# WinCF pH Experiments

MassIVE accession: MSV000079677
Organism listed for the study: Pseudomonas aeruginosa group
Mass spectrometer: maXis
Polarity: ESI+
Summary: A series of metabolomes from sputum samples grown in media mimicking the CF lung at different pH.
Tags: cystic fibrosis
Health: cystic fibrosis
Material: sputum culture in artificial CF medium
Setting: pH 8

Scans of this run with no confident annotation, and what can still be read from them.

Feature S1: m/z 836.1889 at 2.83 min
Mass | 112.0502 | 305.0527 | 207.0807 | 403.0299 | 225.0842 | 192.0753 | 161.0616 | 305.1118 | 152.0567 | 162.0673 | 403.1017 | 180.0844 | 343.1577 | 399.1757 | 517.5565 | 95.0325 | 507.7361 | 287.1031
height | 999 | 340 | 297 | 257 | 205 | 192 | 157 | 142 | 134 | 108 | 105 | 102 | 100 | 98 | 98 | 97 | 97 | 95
ann | C4H6N3O+ | - | - | - | - | - | - | - | C5H6N5O+ | - | - | - | - | - | - | - | - | -
ID: Ion formula probably C29H40N7O18P2+.
Possible structures for C29H39N7O18P2 [M+H]+ (probability): Cc1cn(C2CC(OP(=O)(O)OCC3OC(n4cc(C)c(=O)[nH]c4=O)CC3OP(=O)(O)OCC3OC(n4ccc(N)nc4=O)CC3O)C(CO)O2)c(=O)[nH]c1=O, p=0.38; Cc1cn(C2CC(O)C(COP(=O)(O)OC3CC(n4ccc(N)nc4=O)OC3COP(=O)(O)OC3CC(n4cc(C)c(=O)[nH]c4=O)OC3CO)O2)c(=O)[nH]c1=O, p=0.13; not listed, p=0.49

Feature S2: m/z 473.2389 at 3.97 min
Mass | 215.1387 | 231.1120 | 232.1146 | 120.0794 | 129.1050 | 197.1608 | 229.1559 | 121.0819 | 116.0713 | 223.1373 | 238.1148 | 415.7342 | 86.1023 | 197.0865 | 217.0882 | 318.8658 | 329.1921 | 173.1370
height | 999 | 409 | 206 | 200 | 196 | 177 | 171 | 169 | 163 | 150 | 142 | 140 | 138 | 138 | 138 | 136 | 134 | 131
ann | C10H19N2O3+ | C13H15N2O2+ | - | - | - | - | C11H21N2O3+ | - | C5H10NO2+ | - | - | - | - | C4H13N4O5+ | C16H11N+• | - | C15H27N3O5+• | -
ID: Likely formula C24H32N4O6 ([M+H]+, ion C24H33N4O6+). This scan alone may not settle the call.

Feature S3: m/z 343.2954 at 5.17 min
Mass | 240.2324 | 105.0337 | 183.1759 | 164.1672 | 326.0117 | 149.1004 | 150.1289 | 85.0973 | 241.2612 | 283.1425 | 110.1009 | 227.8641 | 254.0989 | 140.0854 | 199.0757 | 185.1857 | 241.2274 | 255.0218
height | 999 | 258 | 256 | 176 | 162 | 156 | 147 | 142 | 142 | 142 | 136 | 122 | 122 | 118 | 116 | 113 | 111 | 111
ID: The ion is C19H39N2O3+.

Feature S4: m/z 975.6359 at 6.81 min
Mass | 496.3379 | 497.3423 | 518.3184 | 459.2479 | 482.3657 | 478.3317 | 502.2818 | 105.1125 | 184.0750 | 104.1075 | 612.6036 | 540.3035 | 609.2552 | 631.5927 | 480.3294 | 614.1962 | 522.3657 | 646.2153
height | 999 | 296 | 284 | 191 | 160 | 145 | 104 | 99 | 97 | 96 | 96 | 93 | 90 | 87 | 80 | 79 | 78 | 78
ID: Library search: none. Formula: undetermined. Small ions: 105.1125 C3H13N4+, 104.1075 C5H14NO+.

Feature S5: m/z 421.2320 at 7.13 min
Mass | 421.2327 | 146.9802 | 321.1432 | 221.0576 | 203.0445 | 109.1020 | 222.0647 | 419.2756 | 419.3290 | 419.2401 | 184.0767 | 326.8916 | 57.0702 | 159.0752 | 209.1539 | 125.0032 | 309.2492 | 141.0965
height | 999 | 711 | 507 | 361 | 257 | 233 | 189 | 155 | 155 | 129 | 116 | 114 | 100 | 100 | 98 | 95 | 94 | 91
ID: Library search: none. Formula: undetermined. Small ions: 109.1020 C8H13+, 57.0702 C4H9+.

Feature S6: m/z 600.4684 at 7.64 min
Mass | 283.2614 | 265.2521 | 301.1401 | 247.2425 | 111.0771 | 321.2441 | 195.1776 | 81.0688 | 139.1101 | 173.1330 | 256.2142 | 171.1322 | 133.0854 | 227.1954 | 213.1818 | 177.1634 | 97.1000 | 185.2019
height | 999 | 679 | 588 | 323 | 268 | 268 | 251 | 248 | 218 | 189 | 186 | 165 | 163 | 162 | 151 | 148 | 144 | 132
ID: The ion is C30H66NO10+. This scan alone may not settle the call.

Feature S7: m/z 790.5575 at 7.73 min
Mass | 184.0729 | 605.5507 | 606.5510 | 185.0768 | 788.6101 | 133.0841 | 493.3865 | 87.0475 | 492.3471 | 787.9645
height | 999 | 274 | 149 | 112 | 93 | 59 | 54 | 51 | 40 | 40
ann | - | C39H73O4+ (loss of C3H8NO6P) | - | - | - | - | C30H53O5+ | - | C25H51NO6P+ | -
ID: Likely formula C42H80NO10P ([M+H]+, ion C42H81NO10P+). Likely class: Glycerophospholipids.

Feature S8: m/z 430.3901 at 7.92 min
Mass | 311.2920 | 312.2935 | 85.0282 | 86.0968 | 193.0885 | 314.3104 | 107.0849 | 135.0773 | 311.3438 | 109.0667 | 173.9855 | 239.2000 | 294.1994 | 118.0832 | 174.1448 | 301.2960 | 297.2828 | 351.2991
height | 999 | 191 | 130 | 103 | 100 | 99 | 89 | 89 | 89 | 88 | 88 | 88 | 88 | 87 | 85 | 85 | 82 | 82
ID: Ion formula probably C25H52NO4+. This scan alone may not settle the call.

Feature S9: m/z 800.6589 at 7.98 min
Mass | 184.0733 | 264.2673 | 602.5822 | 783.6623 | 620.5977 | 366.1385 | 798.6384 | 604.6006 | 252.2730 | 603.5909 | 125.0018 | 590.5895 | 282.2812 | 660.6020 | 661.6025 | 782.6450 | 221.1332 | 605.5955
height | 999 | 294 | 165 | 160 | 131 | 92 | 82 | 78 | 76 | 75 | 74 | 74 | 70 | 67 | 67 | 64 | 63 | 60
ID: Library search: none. Formula: undetermined. Mass differences fit C6H12O6 to 620.5977.

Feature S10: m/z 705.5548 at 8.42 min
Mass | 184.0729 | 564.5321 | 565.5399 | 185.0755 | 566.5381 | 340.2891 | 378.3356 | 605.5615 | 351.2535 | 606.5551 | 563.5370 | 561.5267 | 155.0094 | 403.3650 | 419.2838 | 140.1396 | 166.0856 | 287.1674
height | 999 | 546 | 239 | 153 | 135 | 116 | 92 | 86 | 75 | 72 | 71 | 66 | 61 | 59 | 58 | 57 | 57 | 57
ann | - | C36H70NO3+ (loss of C2H8NO4P) | - | - | - | - | C24H44NO2+ | - | - | C35H77NO4P+ (loss of C3HNO3) | C37H71O3+ (loss of CH7N2O4P) | - | - | - | - | - | C9H12NO2+ | -
ID: Ion formula probably C38H78N2O7P+.

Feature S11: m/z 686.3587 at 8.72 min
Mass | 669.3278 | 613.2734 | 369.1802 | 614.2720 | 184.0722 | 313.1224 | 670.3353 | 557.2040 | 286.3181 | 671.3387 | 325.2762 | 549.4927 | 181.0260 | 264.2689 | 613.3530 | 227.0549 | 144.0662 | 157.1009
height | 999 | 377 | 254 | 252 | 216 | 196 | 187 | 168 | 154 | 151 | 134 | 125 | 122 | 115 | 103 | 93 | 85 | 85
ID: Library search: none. Formula: undetermined. Small ions: 157.1009 C12H13+, 144.0662 C6H10NO3+.

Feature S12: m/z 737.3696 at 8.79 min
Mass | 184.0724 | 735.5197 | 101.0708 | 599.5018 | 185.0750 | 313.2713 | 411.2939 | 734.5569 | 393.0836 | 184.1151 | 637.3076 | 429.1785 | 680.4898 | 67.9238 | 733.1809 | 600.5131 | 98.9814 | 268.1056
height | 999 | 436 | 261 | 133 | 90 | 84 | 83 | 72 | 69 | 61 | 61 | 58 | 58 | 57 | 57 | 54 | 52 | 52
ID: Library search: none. Formula: undetermined. Small ions: 101.0708 C4H9N2O+.

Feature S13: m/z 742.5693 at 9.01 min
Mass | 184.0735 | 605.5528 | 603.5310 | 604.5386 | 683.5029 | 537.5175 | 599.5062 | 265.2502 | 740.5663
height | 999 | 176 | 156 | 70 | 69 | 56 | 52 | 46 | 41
ann | - | C39H73O4+ (loss of C3H8NO3P) | C39H71O4+ (loss of C3H10NO3P) | C35H75NO4P+ (loss of C7H6O3) | C39H72O7P+ (loss of C3H9N) | - | C39H67O4+ (loss of C3H14NO3P) | - | -
ID: Ion formula probably C42H81NO7P+. This scan alone may not settle the call.

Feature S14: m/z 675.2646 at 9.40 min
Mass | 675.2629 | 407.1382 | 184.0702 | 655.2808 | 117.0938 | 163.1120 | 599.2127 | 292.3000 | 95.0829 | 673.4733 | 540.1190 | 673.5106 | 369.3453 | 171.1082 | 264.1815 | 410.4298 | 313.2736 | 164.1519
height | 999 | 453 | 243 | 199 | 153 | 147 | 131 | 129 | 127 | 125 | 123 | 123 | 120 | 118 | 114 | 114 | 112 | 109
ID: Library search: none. Formula: undetermined. Small ions: 163.1120 C11H15O+.

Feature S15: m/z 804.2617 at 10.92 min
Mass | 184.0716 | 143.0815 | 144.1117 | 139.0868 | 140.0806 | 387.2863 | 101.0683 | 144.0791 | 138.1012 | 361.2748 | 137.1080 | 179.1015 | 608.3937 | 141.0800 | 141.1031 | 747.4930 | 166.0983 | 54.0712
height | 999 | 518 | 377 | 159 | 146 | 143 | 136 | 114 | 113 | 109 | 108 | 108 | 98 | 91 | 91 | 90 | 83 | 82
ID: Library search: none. Formula: undetermined. Small ions: 141.1031 C7H13N2O+, 139.0868 C7H11N2O+, 137.1080 C8H13N2+.

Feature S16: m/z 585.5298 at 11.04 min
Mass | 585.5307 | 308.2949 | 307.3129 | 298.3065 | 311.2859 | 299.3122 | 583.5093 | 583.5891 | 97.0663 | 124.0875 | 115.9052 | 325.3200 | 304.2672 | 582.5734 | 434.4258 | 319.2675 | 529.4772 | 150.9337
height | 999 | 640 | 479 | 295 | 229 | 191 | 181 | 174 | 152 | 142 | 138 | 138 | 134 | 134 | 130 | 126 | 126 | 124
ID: Ion formula probably C36H70N2NaO2+. Another ion of the same compound would help confirm this.

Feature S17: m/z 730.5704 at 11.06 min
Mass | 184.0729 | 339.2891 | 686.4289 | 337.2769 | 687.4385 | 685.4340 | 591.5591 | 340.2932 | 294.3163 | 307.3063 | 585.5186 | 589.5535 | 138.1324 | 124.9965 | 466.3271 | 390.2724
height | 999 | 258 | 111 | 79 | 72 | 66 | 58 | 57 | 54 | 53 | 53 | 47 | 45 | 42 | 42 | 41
ann | - | C21H39O3+ | - | - | - | - | - | - | C20H40N+ | - | - | C39H73O3+ (loss of C2H8NO4P) | - | - | C23H49NO6P+ | -
ID: Ion formula probably C41H81NO7P+.

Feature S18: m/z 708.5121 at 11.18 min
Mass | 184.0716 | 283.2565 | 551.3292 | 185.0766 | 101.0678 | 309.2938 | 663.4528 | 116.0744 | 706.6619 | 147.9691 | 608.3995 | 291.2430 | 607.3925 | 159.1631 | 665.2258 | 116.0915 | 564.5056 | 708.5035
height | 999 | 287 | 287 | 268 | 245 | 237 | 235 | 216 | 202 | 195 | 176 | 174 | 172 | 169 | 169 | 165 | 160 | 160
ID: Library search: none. Formula: undetermined. Mass differences fit C2H7N to 663.4528.

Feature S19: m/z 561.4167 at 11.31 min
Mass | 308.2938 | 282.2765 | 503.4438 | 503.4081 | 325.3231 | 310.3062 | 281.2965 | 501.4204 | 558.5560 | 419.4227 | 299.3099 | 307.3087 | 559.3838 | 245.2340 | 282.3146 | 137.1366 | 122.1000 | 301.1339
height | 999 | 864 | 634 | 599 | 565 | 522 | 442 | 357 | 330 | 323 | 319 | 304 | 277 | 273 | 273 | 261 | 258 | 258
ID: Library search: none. Formula: undetermined.

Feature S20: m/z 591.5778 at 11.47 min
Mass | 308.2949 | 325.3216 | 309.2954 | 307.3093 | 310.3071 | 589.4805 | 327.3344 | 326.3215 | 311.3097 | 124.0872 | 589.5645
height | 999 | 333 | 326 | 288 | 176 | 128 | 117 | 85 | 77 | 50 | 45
ann | C20H38NO+ | C20H41N2O+ | - | C20H39N2+ | - | - | C20H43N2O+ | - | - | - | -
ID: Tentatively N-[2-[[(Z)-octadec-9-enoyl]amino]ethyl]octadecanamide, CCCCCCCCC=CCCCCCCCC(=O)NCCNC(=O)CCCCCCCCCCCCCCCCC or a related isomer (C38H74N2O2, [M+H]+). This scan alone may not settle the call.
Possible structures for C38H74N2O2 [M+H]+ (probability): N-[2-[[(Z)-octadec-9-enoyl]amino]ethyl]octadecanamide, CCCCCCCCC=CCCCCCCCC(=O)NCCNC(=O)CCCCCCCCCCCCCCCCC, p=0.67; N-(2-aminoethyl)-N-[(Z)-octadec-9-enoyl]octadecanamide, CCCCCCCCC=CCCCCCCCC(=O)N(CCN)C(=O)CCCCCCCCCCCCCCCCC, p=0.04; not listed, p=0.29

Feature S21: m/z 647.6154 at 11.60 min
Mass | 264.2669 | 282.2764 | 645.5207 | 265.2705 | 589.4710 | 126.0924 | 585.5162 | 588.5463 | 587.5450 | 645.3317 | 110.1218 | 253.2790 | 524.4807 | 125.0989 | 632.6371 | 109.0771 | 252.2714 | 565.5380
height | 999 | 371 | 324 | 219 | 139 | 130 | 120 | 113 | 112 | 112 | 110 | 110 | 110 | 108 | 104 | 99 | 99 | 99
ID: Ion formula probably C42H80NO3+. The selected precursor is its M+1 isotope peak.

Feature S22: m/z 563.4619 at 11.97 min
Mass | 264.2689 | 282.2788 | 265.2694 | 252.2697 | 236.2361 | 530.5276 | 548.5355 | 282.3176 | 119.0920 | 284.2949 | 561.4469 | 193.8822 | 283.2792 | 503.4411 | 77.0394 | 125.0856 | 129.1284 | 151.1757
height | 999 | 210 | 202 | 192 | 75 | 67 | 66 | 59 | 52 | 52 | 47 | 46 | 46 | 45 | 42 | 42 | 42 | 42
ann | C18H34N+ | C18H36NO+ | - | C17H34N+ | C16H30N+ | - | - | - | - | C18H38NO+ | - | - | - | C28H59N2O5+ (loss of C2H4O2) | C6H5+ | - | - | -
ID: Ion formula probably C30H63N2O7+.
Possible structures for C30H59NO7 [M+NH4]+ (probability): CCCCCCCCCCCCCC=CC(O)C(CO)NC(=O)CCOCCOCCOCCOCCC, p=0.31; not listed, p=0.69

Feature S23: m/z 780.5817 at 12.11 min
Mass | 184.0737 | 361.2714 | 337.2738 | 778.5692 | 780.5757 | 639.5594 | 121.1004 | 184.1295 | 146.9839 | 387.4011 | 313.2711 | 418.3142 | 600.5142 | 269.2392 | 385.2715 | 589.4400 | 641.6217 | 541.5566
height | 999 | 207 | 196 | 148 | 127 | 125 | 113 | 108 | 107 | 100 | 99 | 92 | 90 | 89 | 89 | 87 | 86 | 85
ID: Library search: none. Formula: undetermined. Mass differences fit C2H8NO4P to 639.5594. Small ions: 121.1004 C9H13+.

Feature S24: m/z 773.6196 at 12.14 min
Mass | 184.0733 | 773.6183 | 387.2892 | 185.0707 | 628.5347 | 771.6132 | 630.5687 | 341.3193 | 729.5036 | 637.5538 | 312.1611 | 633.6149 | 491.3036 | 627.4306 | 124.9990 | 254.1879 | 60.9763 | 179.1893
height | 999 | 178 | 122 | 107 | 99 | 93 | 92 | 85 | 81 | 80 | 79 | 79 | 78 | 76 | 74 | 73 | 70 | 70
ann | - | C43H86N2O7P+ precursor | C25H39O3+ | C11H9N2O+ | - | - | - | C25H41+ | - | - | - | C42H81O3+ (loss of CH5N2O4P) | - | - | - | C11H29NO3P+ | - | -
ID: Tentatively the lipid SM 38:2;O3 (C43H85N2O7P, [M+H]+).

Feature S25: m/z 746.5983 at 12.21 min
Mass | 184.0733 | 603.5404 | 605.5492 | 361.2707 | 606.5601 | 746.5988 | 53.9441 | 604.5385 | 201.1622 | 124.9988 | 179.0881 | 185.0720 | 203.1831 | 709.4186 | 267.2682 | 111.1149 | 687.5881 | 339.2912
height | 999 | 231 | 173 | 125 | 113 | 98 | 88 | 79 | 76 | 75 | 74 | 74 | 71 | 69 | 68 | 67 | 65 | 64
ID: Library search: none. Formula: undetermined.
